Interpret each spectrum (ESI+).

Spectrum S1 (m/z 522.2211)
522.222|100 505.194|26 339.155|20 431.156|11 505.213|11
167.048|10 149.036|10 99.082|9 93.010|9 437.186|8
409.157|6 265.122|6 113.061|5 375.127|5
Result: No confident formula. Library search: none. Retention 32 s.

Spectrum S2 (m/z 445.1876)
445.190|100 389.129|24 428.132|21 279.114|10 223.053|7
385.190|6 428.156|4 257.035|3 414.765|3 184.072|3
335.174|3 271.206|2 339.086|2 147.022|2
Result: Losses from the precursor: C4H8 to 389.129. No confident formula. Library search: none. Retention 103 s.

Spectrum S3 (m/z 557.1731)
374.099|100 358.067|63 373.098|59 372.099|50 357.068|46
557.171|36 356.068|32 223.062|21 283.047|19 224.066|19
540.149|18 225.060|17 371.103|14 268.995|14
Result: Losses from the precursor: NH3 to 540.149. No confident formula. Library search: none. Retention 183 s.

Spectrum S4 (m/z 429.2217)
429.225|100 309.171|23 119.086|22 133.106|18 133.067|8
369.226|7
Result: Ion formula probably C23H34NaO6+. A better scan would help confirm this. Retention 44 s.
Fragment ions: 119.086: C9H11+; 309.171: C17H25O5+; 429.225: C23H34NaO6+ (precursor)

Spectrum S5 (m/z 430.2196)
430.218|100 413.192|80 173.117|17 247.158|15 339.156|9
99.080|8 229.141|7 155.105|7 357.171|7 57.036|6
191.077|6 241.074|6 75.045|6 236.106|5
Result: Small ions: 75.045 C3H7O2+. No confident formula. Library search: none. Retention 29 s.

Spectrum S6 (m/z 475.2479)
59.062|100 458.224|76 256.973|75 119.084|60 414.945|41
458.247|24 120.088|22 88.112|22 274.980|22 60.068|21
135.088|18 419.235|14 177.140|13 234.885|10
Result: Losses from the precursor: NH3 to 458.224. Small ions: 88.112 C5H14N+. No confident formula. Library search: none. Retention 47 s.

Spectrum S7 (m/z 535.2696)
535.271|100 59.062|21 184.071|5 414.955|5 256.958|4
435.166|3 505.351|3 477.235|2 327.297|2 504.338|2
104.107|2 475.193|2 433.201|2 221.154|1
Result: Ion formula probably C21H39N6O10+. The call may need more than this one scan. Retention 107 s.

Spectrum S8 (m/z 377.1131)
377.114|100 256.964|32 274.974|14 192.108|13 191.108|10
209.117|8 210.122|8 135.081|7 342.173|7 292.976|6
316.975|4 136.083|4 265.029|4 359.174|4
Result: Ion formula probably C21H22KO4+. This ion alone may not settle the call. Retention 28 s.

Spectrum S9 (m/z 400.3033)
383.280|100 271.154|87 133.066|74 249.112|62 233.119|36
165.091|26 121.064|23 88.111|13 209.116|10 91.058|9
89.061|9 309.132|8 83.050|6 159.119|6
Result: [M+NH4]+ of C22H38O5; best candidate, uncertain: Triton X-45(n=4), CC(C)(C)CC(C)(C)c1ccc(OCCOCCOCCOCCO)cc1. Likely class: Benzene and substituted derivatives. Retention 77 s.
Fragment ions: 83.050: C5H7O+; 121.064: C8H9O+; 133.066: C9H9O+; 165.091: C10H13O2+; 209.116: C12H17O3+; 271.154: C14H23O5+; 383.280: C22H39O5+
Ranked candidates for C22H38O5 [M+NH4]+: 0.55 Triton X-45(n=4), CC(C)(C)CC(C)(C)c1ccc(OCCOCCOCCOCCO)cc1; 0.03 CCCCCC(C)(C)c1ccc(OCCOCCOCCOCCO)cc1; 0.42 something else

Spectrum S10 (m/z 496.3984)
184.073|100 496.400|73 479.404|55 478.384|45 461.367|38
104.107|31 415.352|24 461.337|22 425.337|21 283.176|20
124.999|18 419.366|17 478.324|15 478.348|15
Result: Losses from the precursor: H2O + NH3 to 461.367. Small ions: 104.107 C5H14NO+. Possible markers: 104.107 (choline). No confident formula. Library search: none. Retention 151 s.

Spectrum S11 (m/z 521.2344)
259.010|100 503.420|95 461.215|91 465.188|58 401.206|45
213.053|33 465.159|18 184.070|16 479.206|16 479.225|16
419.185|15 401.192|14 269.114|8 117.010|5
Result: Losses from the precursor: C2H2O to 479.225, C2H4O2 to 461.215. No confident formula. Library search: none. Retention 117 s.

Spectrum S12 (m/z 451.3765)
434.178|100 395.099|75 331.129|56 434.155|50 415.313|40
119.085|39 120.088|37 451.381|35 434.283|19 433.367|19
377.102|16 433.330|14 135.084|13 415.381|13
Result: Losses from the precursor: H2O to 433.367. No confident formula. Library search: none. Retention 66 s.

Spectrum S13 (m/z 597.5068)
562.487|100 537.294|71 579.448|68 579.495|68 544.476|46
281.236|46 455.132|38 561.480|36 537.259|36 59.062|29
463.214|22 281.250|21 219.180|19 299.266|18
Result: Ion formula probably C36H69O6+. Retention 178 s.

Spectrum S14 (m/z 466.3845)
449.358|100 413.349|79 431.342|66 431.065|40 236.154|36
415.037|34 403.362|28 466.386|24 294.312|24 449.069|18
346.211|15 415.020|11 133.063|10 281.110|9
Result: Ion formula probably C28H52NO4+. A better scan would help confirm this. Retention 138 s.

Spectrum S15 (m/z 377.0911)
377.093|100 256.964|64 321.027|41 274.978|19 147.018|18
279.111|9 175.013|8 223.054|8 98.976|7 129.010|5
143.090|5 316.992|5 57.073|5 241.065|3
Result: Probably not a sample metabolite as such: iron adduct ion, FeC17H23NO5+. Retention 131 s.

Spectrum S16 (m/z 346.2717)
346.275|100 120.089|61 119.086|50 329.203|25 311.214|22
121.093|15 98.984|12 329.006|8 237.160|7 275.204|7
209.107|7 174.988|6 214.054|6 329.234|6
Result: Ion formula probably C22H36NO2+. Retention 101 s.

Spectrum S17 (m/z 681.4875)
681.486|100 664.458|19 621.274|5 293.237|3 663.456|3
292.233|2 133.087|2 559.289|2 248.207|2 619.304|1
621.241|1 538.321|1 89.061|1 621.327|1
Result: Small ions: 133.087 C6H13O3+, 89.061 C4H9O2+. No confident formula. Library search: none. Retention 78 s.

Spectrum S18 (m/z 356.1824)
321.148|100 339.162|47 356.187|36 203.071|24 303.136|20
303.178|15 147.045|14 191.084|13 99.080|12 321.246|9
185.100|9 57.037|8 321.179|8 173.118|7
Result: Ion formula probably C21H26NO4+. Retention 31 s.
Fragment ions: 99.080: C6H11O+; 147.045: C9H7O2+; 173.118: C9H17O3+; 191.084: C15H11+; 203.071: C12H11O3+; 321.148: C21H21O3+; 339.162: C21H23O4+; 356.187: C21H26NO4+ (precursor)

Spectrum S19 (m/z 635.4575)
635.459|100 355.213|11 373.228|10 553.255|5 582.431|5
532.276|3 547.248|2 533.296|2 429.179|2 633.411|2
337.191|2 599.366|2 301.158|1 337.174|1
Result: No confident formula. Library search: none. Retention 170 s.

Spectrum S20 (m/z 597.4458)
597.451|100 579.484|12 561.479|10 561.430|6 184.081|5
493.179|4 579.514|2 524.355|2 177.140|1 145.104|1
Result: Ion formula probably C36H62NaO5+. This ion alone may not settle the call. Retention 139 s.

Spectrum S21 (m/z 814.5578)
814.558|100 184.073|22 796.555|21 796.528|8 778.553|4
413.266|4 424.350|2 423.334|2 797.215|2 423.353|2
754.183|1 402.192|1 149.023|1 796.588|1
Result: Tentatively the lipid PC 36:4;O2 (C44H80NO10P, [M+H]+). Retention 222 s.
Fragment ions: 149.023: C8H5O3+; 184.073: C5H15NO4P+; 423.334: C22H47O7+; 796.528: C44H77O10P+•; 796.555: C44H79NO9P+; 814.558: C44H81NO10P+ (precursor)

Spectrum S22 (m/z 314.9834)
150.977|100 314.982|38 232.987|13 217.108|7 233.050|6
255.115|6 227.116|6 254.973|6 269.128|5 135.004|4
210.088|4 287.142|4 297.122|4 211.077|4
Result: Reads as inorganic or metal-containing ion. Retention 23 s.

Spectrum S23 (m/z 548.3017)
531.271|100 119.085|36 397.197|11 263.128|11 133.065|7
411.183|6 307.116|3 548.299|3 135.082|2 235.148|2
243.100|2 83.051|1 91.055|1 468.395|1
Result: Ion C33H42NO6+, likely [M+NH4]+ of C33H38O6; structure open. Retention 185 s.
Fragment ions: 119.085: C9H11+; 133.065: C9H9O+; 263.128: C15H19O4+; 411.183: C24H27O6+; 531.271: C33H39O6+; 548.299: C33H42NO6+ (precursor)

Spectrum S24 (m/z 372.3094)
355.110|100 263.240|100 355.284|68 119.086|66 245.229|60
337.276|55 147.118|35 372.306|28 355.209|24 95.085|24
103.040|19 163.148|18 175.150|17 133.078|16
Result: Ion formula C21H42NO4+; adduct and structure open. A better scan would help confirm this. Some main peaks are unassigned, so the spectrum may be mixed. Retention 141 s.

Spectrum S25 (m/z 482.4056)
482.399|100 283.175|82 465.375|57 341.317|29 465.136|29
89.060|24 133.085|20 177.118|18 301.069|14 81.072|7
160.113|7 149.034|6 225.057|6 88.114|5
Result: Small ions: 160.113 C11H14N+, 89.060 C4H9O2+. Possible markers: 89.060 (polyethylene glycol unit). No confident formula. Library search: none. Retention 174 s.

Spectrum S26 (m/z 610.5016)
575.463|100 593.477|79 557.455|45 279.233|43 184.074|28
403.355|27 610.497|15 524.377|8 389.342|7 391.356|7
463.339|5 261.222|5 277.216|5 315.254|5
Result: Ion C36H68NO6+, likely [M+NH4]+ of C36H64O6; structure open. Retention 142 s.
Fragment ions: 184.074: C9H12O4+•; 261.222: C18H29O+; 277.216: C18H29O2+; 279.233: C18H31O2+; 315.254: C18H35O4+; 389.342: C26H45O2+; 391.356: C26H47O2+; 403.355: C27H47O2+; 557.455: C36H61O4+; 593.477: C36H65O6+

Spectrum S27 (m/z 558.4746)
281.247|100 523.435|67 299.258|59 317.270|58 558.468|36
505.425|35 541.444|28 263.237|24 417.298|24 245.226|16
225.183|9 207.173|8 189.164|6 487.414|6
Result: Ion formula probably C32H64NO6+. Retention 114 s.
Fragment ions: 189.164: C14H21+; 207.173: C14H23O+; 245.226: C18H29+; 263.237: C18H31O+; 281.247: C18H33O2+; 299.258: C18H35O3+; 317.270: C18H37O4+; 487.414: C32H55O3+; 505.425: C32H57O4+; 523.435: C32H59O5+; 541.444: C32H61O6+; 558.468: C32H64NO6+ (precursor)

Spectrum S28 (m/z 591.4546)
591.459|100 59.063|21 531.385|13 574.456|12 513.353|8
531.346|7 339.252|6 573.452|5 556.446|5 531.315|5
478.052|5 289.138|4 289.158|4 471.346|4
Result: Ion formula C34H64NaO6+; adduct and structure open. This ion alone may not settle the call. Retention 139 s.

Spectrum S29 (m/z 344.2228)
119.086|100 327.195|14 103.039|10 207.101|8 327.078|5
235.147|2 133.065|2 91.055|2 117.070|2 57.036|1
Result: Candidate ion formulas, none certain: C21H30NO3+, score 0.54; C18H34NO3S+, score 0.29. Under C21H30NO3+: peaks explained: 327.195 C21H27O3+, 207.101 C12H15O3+, 119.086 C9H11+, 103.039 C4H7O3+. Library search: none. Retention 93 s.

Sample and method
Sample origin: Homo sapiens
Material: plasma
Time: visit 3
Clinical group: metabolic syndrome
Data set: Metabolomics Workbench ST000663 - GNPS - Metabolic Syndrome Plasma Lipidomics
